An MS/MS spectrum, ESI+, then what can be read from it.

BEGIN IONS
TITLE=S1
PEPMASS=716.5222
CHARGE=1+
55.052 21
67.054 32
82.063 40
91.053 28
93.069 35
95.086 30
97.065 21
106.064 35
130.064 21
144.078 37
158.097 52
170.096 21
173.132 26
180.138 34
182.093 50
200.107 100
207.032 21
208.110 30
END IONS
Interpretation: Small ions: 173.132 C13H17+, 170.096 C12H12N+, 158.097 C11H12N+, 97.065 C6H9O+, 95.086 C7H11+, 93.069 C7H9+, 67.054 C5H7+. No formula scored well. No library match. It comes off at 17.3 min.

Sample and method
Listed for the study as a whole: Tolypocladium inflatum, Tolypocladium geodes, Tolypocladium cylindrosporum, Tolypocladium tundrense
MS platform: 6545 Q-TOF LC/MS
Study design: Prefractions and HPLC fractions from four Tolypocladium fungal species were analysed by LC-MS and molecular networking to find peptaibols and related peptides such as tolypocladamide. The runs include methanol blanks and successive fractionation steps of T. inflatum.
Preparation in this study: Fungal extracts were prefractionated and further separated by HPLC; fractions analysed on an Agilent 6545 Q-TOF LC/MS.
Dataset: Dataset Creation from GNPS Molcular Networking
